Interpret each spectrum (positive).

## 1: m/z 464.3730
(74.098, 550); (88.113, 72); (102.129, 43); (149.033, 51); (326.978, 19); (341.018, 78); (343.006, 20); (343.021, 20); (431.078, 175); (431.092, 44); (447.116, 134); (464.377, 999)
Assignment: Fragments with one fitting formula: 102.129 C6H16N+, 88.113 C5H14N+. tR 9.7 min.

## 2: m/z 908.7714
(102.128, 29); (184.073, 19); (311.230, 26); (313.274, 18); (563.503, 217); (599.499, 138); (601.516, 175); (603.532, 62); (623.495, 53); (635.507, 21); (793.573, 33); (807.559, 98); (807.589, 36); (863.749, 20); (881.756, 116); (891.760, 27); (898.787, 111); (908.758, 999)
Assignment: Ion formula probably C58H102NO6+. Likely class: Glycerolipids. tR 10.2 min.
Peak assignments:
- m/z 313.274 C19H37O3+
- m/z 563.503 C36H67O4+
- m/z 601.516 C39H69O4+
- m/z 603.532 C39H71O4+
- m/z 623.495 C40H65NO4+•
- m/z 635.507 C42H67O4+
- m/z 863.749 C57H99O5+ (CH3NO lost)
- m/z 881.756 C57H101O6+ (HCN lost)

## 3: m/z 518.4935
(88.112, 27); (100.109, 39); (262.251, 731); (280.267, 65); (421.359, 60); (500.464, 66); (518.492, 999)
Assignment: Ion formula probably C34H64NO2+. tR 9.1 min.
Peak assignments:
- m/z 262.251 C18H32N+
- m/z 518.492 C34H64NO2+ (precursor)

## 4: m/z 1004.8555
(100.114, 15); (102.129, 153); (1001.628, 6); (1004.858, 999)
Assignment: Ion formula probably C65H112NO6+. What was isolated is the M+2 isotope of that ion. tR 10.1 min.

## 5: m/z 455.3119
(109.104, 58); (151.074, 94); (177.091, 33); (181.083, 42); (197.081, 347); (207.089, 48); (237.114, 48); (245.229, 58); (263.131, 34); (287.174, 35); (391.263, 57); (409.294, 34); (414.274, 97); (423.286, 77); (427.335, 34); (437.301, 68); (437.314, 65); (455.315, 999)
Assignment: Precursor loses H2O to 437.301, CH4O to 423.286. tR 9.3 min.

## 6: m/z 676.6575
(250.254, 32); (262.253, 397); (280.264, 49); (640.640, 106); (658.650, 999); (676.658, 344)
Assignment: Tentatively the lipid Cer 44:2;O2 (C44H85NO3, [M+H]+). tR 9.0 min.
Peak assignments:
- m/z 262.253 C18H32N+
- m/z 280.264 C18H34NO+
- m/z 640.640 C44H82NO+ (2 H2O lost)
- m/z 658.650 C44H84NO2+ (H2O lost)
- m/z 676.658 C44H86NO3+ (precursor)

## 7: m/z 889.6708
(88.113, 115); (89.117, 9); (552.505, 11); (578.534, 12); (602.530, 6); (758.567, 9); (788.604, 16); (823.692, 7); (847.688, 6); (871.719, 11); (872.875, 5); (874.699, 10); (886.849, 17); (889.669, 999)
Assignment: Ion formula probably C55H94KO6+. Another ion of the same compound would help confirm this. tR 9.8 min.

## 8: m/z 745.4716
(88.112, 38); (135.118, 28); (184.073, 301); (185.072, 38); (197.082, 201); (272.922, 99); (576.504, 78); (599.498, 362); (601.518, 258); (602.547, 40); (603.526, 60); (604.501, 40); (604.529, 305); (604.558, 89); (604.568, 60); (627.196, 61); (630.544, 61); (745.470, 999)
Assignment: Fragments with one fitting formula: 135.118 C10H15+, 88.112 C5H14N+. tR 9.0 min.

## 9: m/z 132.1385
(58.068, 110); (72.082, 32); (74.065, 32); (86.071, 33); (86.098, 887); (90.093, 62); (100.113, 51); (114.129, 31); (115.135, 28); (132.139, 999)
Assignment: Ion formula C7H18NO+; adduct and structure open. A better scan would help confirm this. tR 9.1 min.

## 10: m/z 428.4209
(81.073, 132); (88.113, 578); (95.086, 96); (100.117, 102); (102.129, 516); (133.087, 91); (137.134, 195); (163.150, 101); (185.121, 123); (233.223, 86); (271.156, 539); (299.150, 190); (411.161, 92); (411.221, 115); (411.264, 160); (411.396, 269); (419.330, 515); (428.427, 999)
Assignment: Precursor loses NH3 to 411.396. Fragments with one fitting formula: 95.086 C7H11+, 88.113 C5H14N+. tR 8.5 min.

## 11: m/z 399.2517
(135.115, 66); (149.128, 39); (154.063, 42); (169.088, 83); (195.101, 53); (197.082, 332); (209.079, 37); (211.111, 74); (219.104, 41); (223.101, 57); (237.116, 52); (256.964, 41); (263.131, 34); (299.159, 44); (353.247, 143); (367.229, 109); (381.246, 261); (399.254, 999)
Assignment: Ion formula C25H35O4+; adduct and structure open. tR 10.0 min.

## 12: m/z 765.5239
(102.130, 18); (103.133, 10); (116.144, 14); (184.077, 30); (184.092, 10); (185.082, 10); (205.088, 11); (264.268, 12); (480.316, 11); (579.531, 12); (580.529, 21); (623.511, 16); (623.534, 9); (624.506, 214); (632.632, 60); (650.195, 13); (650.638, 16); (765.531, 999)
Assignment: Precursor loses C2H8NO4P to 624.506. Fragments with one fitting formula: 116.144 C7H18N+. tR 8.9 min.

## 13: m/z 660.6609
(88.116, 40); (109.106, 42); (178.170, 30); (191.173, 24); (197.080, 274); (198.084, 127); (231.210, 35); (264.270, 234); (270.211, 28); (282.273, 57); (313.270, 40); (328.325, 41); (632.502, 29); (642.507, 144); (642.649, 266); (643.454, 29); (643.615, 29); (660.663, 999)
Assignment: Ion formula probably C44H86NO2+. A better scan would help confirm this. tR 9.3 min.

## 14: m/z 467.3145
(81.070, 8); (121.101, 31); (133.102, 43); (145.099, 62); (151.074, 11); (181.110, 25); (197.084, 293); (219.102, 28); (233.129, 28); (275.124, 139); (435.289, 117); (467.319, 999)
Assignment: Precursor loses CH4O to 435.289. Fragments with one fitting formula: 133.102 C10H13+, 121.101 C9H13+. tR 8.9 min.

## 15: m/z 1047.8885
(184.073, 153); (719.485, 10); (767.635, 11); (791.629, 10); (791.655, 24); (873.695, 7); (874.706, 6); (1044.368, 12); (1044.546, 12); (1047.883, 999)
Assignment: Ion formula probably C63H120N2O7P+. tR 9.8 min.
Peak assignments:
- m/z 184.073 C5H15NO4P+
- m/z 767.635 C46H88O6P+
- m/z 791.629 C48H88O6P+
- m/z 1047.883 C63H120N2O7P+ (precursor)

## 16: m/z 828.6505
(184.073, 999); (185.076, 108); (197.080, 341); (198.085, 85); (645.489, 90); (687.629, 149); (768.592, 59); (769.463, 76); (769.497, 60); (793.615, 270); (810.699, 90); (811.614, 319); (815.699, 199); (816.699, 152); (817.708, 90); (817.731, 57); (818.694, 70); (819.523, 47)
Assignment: Ion formula probably C47H91NO8P+. Likely class: Glycerophospholipids. tR 8.4 min.
Peak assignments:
- m/z 184.073 C5H15NO4P+
- m/z 197.080 C10H13O4+
- m/z 645.489 C36H70O7P+
- m/z 687.629 C45H83O4+
- m/z 768.592 C44H83NO7P+ (C3H8O lost)
- m/z 793.615 C47H86O7P+ (H2O + NH3 lost)

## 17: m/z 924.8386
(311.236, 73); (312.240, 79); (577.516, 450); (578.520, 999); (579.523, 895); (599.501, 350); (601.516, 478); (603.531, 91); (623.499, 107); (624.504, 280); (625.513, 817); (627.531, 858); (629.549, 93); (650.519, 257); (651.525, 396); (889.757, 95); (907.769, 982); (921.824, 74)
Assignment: Ion formula probably C60H110NO5+. Another ion of the same compound would help confirm this. tR 10.3 min.

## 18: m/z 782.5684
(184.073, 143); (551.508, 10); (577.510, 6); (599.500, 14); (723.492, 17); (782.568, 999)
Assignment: Likely formula C44H80NO8P ([M+H]+, ion C44H81NO8P+). Likely class: Glycerophospholipids. tR 9.1 min.
Peak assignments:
- m/z 184.073 C5H15NO4P+
- m/z 723.492 C41H72O8P+ (C3H9N lost)
- m/z 782.568 C44H81NO8P+ (precursor)

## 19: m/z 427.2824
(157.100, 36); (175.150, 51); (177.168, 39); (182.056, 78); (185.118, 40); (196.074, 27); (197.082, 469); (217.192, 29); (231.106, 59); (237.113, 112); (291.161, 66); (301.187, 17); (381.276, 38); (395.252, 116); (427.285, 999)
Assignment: Candidate ion formulas, none certain: C22H39N2O6+ 0.10. tR 9.5 min.

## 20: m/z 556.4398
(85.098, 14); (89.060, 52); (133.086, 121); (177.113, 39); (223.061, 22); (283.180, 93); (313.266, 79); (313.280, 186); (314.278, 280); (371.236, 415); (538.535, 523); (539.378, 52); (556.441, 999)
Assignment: Ion formula probably C28H62NO9+. tR 8.3 min.

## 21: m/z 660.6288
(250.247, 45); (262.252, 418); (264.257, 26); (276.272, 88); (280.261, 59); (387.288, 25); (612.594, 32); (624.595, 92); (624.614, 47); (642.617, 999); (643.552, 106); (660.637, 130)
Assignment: Precursor loses H2O to 642.617. Candidate ion formulas, none certain: C43H82NO3+ 0.96. If right, neutral C43H81NO3, [M+H]+. Under C43H82NO3+: fragment formulas: 642.617 C43H80NO2+, 262.252 C18H32N+. tR 8.3 min.

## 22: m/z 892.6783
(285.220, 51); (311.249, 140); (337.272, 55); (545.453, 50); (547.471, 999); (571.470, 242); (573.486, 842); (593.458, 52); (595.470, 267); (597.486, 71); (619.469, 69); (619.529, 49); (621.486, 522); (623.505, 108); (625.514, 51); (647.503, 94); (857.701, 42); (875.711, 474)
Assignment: Tentatively the lipid PA 49:6 (C52H91O8P, [M+NH4]+). tR 9.7 min.
Peak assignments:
- m/z 285.220 C20H29O+
- m/z 545.453 C35H61O4+
- m/z 547.471 C35H63O4+
- m/z 571.470 C37H63O4+
- m/z 573.486 C37H65O4+
- m/z 619.469 C34H68O7P+
- m/z 619.529 C39H71O5+
- m/z 621.486 C34H70O7P+
- m/z 647.503 C36H72O7P+

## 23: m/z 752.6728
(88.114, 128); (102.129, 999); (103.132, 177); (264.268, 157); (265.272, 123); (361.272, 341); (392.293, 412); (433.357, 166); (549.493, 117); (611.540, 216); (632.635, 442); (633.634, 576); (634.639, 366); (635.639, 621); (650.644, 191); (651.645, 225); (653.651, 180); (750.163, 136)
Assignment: Ion formula probably C46H90NO6+. A better scan would help confirm this. tR 8.9 min.
Peak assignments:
- m/z 264.268 C18H34N+
- m/z 361.272 C23H37O3+
- m/z 632.635 C42H82NO2+
- m/z 650.644 C42H84NO3+
- m/z 653.651 C45H83NO+•

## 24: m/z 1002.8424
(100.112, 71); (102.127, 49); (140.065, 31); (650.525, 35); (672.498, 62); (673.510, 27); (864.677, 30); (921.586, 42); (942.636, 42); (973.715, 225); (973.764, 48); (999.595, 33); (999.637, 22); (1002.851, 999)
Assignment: Ion formula probably C65H112NO6+. A better scan would help confirm this. tR 9.9 min.

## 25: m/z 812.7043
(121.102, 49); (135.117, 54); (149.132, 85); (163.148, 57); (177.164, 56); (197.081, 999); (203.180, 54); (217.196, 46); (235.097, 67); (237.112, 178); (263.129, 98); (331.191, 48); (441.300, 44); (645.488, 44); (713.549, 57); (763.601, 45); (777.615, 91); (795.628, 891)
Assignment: Fragments with one fitting formula: 163.148 C12H19+, 149.132 C11H17+, 135.117 C10H15+. tR 9.3 min.

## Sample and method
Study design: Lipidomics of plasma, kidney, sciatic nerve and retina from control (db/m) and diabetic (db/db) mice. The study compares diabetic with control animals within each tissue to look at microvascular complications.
This injection: run type: pooled QC
Project: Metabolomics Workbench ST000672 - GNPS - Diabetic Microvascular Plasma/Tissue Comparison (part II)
